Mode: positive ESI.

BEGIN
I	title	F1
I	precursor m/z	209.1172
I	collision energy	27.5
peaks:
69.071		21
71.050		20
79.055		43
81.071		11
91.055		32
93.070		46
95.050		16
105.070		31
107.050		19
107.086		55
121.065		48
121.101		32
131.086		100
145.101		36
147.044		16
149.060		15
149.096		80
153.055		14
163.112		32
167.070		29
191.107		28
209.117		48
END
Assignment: [M+H-H2O]+ of C12H18O4; a weak lead is 12-hydroxyjasmonic acid, O=C(O)CC1CCC(=O)C1CC=CCCO or something close to it.
Candidates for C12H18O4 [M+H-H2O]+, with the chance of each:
- 12-hydroxyjasmonic acid, O=C(O)CC1CCC(=O)C1CC=CCCO, p=23%
- 4'-hydroxyjasmonic acid, CC(O)C=CCC1C(=O)CCC1CC(=O)O, p=6%
- none of these, p=71%
Assigned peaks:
- 69.071: C5H9+
- 71.050: C4H7O+
- 79.055: C6H7+
- 81.071: C6H9+
- 91.055: C7H7+
- 93.070: C7H9+
- 95.050: C6H7O+
- 105.070: C8H9+
- 107.050: C7H7O+
- 107.086: C8H11+
- 121.065: C8H9O+ loss of C4H8O2
- 121.101: C9H13+ loss of C3H4O3
- 131.086: C10H11+ loss of C2H6O3
- 145.101: C11H13+ loss of CH2O2 + H2O
- 147.044: C9H7O2+ loss of C3H10O
- 149.060: C9H9O2+ loss of C3H8O
- 149.096: C10H13O+ loss of C2H4O2
- 153.055: C8H9O3+ loss of C4H8
- 163.112: C11H15O+ loss of CH2O2
- 167.070: C9H11O3+ loss of C3H6
- 191.107: C12H15O2+ loss of H2O
- 209.117: precursor

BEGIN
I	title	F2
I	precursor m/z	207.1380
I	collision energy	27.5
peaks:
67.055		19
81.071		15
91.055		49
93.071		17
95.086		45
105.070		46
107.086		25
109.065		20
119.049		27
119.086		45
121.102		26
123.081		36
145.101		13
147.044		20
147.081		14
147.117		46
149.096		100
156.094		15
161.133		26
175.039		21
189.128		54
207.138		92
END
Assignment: Likely formula C13H18O2 ([M+H]+, ion C13H19O2+).
Candidates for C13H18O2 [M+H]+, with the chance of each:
- 4-Oxo-b-ionone, CC(=O)C=CC1=C(C)C(=O)CCC1(C)C, p=7%
- CC1=CCC2(O1)C(C)=CC(=O)CC2(C)C, p=6%
- 3,5,5-trimethyl-4-[(E)-3-oxobut-1-enyl]cyclohex-3-en-1-one, CC(=O)C=CC1=C(C)CC(=O)CC1(C)C, p=5%
- none of these, p=82%
Assigned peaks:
- 67.055: C5H7+
- 81.071: C6H9+
- 91.055: C7H7+
- 93.071: C7H9+
- 95.086: C7H11+
- 105.070: C8H9+
- 107.086: C8H11+
- 109.065: C7H9O+ loss of C6H10O
- 119.049: C8H7O+ loss of C5H12O
- 119.086: C9H11+ loss of C4H8O2
- 121.102: C9H13+ loss of C4H6O2
- 123.081: C8H11O+ loss of C5H8O
- 145.101: C11H13+ loss of C2H6O2
- 147.081: C10H11O+ loss of C3H8O
- 147.117: C11H15+ loss of C2H4O2
- 149.096: C10H13O+ loss of C3H6O
- 156.094: C12H12+•
- 161.133: C12H17+ loss of CH2O2
- 189.128: C13H17O+ loss of H2O
- 207.138: precursor

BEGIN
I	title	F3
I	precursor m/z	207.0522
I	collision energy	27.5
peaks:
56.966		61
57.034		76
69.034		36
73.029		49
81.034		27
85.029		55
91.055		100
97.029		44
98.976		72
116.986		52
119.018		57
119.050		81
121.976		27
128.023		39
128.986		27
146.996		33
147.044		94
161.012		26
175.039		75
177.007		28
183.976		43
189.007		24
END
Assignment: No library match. Formula: undetermined. By mass alone: 97.029 C5H5O2+, 91.055 C7H7+. Commonly read as 91.055 (benzyl or tropylium), though other structures fit.

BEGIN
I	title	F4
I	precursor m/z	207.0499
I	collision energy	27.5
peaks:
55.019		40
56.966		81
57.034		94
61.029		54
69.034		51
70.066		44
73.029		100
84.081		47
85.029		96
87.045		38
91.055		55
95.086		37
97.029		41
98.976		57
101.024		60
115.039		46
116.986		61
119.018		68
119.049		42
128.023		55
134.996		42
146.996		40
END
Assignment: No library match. Formula: undetermined. By mass alone: 115.039 C5H7O3+, 101.024 C4H5O3+, 97.029 C5H5O2+, 91.055 C7H7+, 85.029 C4H5O2+. Commonly read as 91.055 (benzyl or tropylium), though other structures fit.

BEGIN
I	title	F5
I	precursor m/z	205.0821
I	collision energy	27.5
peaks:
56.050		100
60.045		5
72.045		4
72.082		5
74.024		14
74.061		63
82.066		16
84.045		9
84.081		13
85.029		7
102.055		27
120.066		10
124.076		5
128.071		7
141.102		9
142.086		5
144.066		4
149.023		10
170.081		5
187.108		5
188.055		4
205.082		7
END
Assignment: Likely formula C7H12N2O5 ([M+H]+, ion C7H13N2O5+). Likely class: Carboxylic acids and derivatives.
Assigned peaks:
- 56.050: C3H6N+
- 60.045: C2H6NO+
- 72.082: C4H10N+
- 74.024: C2H4NO2+
- 74.061: C3H8NO+
- 82.066: C5H8N+
- 84.045: C4H6NO+
- 84.081: C5H10N+
- 85.029: C4H5O2+
- 102.055: C4H8NO2+
- 120.066: C4H10NO3+ loss of C3H3NO2
- 128.071: C6H10NO2+ loss of CH3NO3
- 144.066: C6H10NO3+ loss of CH3NO2
- 205.082: precursor

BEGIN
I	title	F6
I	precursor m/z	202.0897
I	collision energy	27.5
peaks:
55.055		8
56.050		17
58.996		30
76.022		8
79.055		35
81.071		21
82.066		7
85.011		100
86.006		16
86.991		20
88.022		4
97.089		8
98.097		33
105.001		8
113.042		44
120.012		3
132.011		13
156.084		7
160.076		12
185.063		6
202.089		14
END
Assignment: Likely formula C9H15NO2S ([M+H]+, ion C9H16NO2S+).
Candidates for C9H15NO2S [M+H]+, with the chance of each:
- C=CCCCC1NC(C(=O)O)CS1 (in silico), p=14%
- none of these, p=86%
Assigned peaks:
- 55.055: C4H7+
- 56.050: C3H6N+
- 58.996: C2H3S+
- 76.022: C2H6NS+
- 79.055: C6H7+
- 81.071: C6H9+
- 82.066: C5H8N+
- 85.011: C4H5S+
- 86.006: C3H4NS+
- 86.991: C3H3OS+
- 98.097: C6H12N+
- 105.001: C3H5O2S+ loss of C6H11N
- 113.042: C6H9S+ loss of C3H7NO2
- 132.011: C4H6NO2S+ loss of C5H10
- 156.084: C8H14NS+ loss of CH2O2
- 185.063: C9H13O2S+ loss of NH3
- 202.089: precursor

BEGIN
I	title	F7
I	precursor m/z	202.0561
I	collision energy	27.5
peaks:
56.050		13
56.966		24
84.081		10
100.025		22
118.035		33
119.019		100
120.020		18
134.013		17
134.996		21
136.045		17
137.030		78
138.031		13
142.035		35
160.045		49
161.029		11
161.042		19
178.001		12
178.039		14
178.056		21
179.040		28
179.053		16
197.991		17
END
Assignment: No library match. Formula: undetermined. Losses from the precursor: C2H2O to 160.045, C2H4O2 to 142.035.

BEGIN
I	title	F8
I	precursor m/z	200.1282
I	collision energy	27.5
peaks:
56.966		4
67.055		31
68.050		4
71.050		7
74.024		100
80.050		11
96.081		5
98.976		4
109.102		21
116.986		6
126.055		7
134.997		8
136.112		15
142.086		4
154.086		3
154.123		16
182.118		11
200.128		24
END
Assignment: Likely formula C10H17NO3 ([M+H]+, ion C10H18NO3+). Likely class: Carboxylic acids and derivatives.
Assigned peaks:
- 67.055: C5H7+
- 68.050: C4H6N+
- 71.050: C4H7O+
- 74.024: C2H4NO2+
- 80.050: C5H6N+
- 96.081: C6H10N+
- 109.102: C8H13+ loss of C2H5NO3
- 126.055: C6H8NO2+ loss of C4H10O
- 136.112: C9H14N+ loss of CH2O2 + H2O
- 142.086: C7H12NO2+ loss of C3H6O
- 154.123: C9H16NO+ loss of CH2O2
- 182.118: C10H16NO2+ loss of H2O
- 200.128: precursor

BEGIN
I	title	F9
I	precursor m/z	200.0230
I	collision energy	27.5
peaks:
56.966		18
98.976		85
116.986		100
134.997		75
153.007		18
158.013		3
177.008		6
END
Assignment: Probably not a sample metabolite as such: calcium adduct ion, CaC6H10NO4+.

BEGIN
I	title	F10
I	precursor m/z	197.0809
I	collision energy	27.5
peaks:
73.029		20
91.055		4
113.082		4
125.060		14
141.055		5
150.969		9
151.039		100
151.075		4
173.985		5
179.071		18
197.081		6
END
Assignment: [M+H]+ of C10H12O4; best candidate, uncertain: beta-Hydroxypropiovanillone, COc1cc(C(=O)CCO)ccc1O. Likely class: Organooxygen compounds.
Candidates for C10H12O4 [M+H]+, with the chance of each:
- beta-Hydroxypropiovanillone, COc1cc(C(=O)CCO)ccc1O, p=61%
- none of these, p=39%
Assigned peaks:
- 73.029: C3H5O2+
- 91.055: C7H7+
- 125.060: C7H9O2+ loss of C3H4O2
- 141.055: C7H9O3+ loss of C3H4O
- 151.039: C8H7O3+ loss of C2H6O
- 151.075: C9H11O2+ loss of CH2O2
- 179.071: C10H11O3+ loss of H2O
- 197.081: precursor

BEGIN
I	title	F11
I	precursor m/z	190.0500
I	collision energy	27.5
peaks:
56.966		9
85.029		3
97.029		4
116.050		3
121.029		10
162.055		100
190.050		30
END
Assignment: [M+H]+ of C10H7NO3; best candidate, uncertain: Kynurenic acid, O=C(O)c1cc(=O)c2ccccc2[nH]1.
Candidates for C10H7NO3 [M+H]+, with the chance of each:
- Kynurenic acid, O=C(O)c1cc(=O)c2ccccc2[nH]1, p=62%
- 8-hydroxy-2-quinolinecarboxylic acid, O=C(O)c1ccc2cccc(O)c2n1, p=5%
- none of these, p=33%
Assigned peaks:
- 121.029: C7H5O2+ loss of C3H3NO
- 162.055: C9H8NO2+ loss of CO
- 190.050: precursor

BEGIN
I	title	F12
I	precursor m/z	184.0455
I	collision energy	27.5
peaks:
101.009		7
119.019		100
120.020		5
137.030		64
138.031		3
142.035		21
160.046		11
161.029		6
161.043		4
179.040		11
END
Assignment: Probably not a sample metabolite as such: magnesium adduct ion, MgC6H10NO4+.

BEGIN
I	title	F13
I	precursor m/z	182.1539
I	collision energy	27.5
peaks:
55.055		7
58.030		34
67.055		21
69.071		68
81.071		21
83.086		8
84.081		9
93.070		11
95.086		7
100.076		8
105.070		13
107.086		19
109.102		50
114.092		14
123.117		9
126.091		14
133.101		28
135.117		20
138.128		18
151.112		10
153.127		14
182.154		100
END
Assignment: Likely formula C11H19NO ([M+H]+, ion C11H20NO+).
Assigned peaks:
- 55.055: C4H7+
- 58.030: C2H4NO+
- 67.055: C5H7+
- 69.071: C5H9+
- 81.071: C6H9+
- 83.086: C6H11+ loss of C5H9NO
- 84.081: C5H10N+ loss of C6H10O
- 93.070: C7H9+ loss of C4H11NO
- 95.086: C7H11+ loss of C4H9NO
- 100.076: C5H10NO+ loss of C6H10
- 105.070: C8H9+ loss of C3H11NO
- 107.086: C8H11+ loss of C3H9NO
- 109.102: C8H13+ loss of C3H7NO
- 114.092: C6H12NO+ loss of C5H8
- 123.117: C9H15+ loss of C2H5NO
- 126.091: C7H12NO+ loss of C4H8
- 133.101: C10H13+ loss of CH7NO
- 135.117: C10H15+ loss of CH5NO
- 138.128: C9H16N+ loss of C2H4O
- 151.112: C10H15O+ loss of CH5N
- 153.127: C10H17O+ loss of CH3N
- 182.154: precursor

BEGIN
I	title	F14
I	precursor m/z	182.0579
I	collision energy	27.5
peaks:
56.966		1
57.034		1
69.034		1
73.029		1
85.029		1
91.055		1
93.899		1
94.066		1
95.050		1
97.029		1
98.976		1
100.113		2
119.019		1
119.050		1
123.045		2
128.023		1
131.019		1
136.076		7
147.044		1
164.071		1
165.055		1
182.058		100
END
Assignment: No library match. Formula: undetermined. By mass alone: 97.029 C5H5O2+, 91.055 C7H7+, 69.034 C4H5O+. Commonly read as 91.055 (benzyl or tropylium), though other structures fit.

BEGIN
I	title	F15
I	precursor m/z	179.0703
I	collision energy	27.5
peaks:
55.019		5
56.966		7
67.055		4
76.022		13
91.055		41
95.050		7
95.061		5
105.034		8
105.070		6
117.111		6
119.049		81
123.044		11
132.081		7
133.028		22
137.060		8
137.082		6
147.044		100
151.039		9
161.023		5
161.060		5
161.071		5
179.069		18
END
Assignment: [M+H]+ of C10H10O3; best candidate, uncertain: Methyl 4-hydroxycinnamate, COC(=O)C=Cc1ccc(O)cc1.
Candidates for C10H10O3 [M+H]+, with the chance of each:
- Methyl 4-hydroxycinnamate, COC(=O)C=Cc1ccc(O)cc1, p=64%
- none of these, p=36%
Assigned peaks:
- 55.019: C3H3O+
- 67.055: C5H7+
- 91.055: C7H7+ loss of C3H4O3
- 95.050: C6H7O+ loss of C4H4O2
- 105.034: C7H5O+ loss of C3H6O2
- 105.070: C8H9+ loss of C2H2O3
- 119.049: C8H7O+ loss of C2H4O2
- 123.044: C7H7O2+ loss of C3H4O
- 133.028: C8H5O2+ loss of C2H6O
- 137.060: C8H9O2+ loss of C2H2O
- 147.044: C9H7O2+ loss of CH4O
- 151.039: C8H7O3+ loss of C2H4
- 161.060: C10H9O2+ loss of H2O
- 179.069: precursor

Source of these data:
Study organism: Wisteria sinensis
MS platform: Q Exactive
Data set: Reference metabolome of Wisteria sinensis, several tissues, redundant spectra removed
